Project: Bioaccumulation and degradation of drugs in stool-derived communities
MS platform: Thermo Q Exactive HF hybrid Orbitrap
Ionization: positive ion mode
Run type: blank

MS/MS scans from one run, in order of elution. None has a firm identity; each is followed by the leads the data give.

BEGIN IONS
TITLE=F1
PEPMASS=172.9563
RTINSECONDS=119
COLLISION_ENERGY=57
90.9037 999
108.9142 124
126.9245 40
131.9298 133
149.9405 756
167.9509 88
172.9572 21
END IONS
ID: Likely inorganic or metal-containing ion. Estimated probability 0.80.

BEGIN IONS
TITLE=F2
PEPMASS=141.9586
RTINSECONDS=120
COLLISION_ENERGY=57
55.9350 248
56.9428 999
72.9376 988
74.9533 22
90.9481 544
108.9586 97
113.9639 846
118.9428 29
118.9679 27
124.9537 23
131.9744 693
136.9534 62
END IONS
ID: Likely inorganic or metal-containing ion. Estimated probability 0.80.

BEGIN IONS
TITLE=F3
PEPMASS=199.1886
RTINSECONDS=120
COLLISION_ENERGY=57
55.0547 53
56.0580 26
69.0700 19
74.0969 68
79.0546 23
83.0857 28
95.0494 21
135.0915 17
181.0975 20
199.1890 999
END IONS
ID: Tentatively Azacyclotridecan-2-one, O=C1CCCCCCCCCCCN1 (C12H23NO, [M+H]+). What was isolated is the M+1 isotope of that ion. Estimated probability 0.53.

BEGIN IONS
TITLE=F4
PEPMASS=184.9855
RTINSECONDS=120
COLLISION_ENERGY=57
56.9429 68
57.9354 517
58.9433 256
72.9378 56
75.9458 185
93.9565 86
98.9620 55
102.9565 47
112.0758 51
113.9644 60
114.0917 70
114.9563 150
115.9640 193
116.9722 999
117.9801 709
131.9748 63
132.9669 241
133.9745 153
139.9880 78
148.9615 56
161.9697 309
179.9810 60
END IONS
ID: Likely inorganic or metal-containing ion. Estimated probability 0.80.

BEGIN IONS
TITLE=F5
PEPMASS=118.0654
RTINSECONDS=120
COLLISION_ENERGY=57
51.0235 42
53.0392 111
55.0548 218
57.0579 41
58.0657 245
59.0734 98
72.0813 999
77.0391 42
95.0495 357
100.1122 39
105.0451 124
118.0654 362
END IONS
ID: The ion is C8H8N+. Some main peaks are unassigned, so the spectrum may be mixed. The spectrum may be mixed.

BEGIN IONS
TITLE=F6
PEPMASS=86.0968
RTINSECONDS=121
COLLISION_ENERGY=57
57.0578 186
58.0656 144 C3H8N+ (C2H4 lost)
68.0502 63
69.0340 324
69.0454 69
69.0704 509 C5H9+ (NH3 lost)
83.0042 67
86.0968 999 precursor
END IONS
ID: Likely formula C5H11N ([M+H]+, ion C5H12N+). Estimated probability 0.78.
Possible structures for C5H11N [M+H]+ (probability): pentan-2-imine, CCCC(C)=N 15%; Piperidine, C1CCNCC1 10%; other 75%

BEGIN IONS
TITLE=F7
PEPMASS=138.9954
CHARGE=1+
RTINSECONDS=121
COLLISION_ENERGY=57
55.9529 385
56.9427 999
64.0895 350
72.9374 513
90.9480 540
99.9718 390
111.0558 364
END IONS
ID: Likely inorganic or metal-containing ion. Estimated probability 0.80.

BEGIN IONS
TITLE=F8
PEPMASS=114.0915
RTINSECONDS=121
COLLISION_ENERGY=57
55.0186 33 C3H3O+ (C3H9N lost)
68.0500 74 C4H6N+ (C2H6O lost)
69.0703 86 C5H9+ (CH3NO lost)
72.9377 159
79.0546 86 C6H7+ (H2O + NH3 lost)
86.0606 31 C4H8NO+ (C2H4 lost)
90.9480 114
96.0814 46 C6H10N+ (H2O lost)
108.9584 34
114.0916 999 precursor
END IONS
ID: Likely formula C6H11NO ([M+H]+, ion C6H12NO+). Estimated probability 0.73.
Possible structures for C6H11NO [M+H]+ (probability): Caprolactam, OC1=NCCCCC1 29%; cyclopentanecarboxamide, NC(=O)C1CCCC1 3%; 2-hydroxyhexanenitrile, CCCCC(O)C#N 3%; other 65%
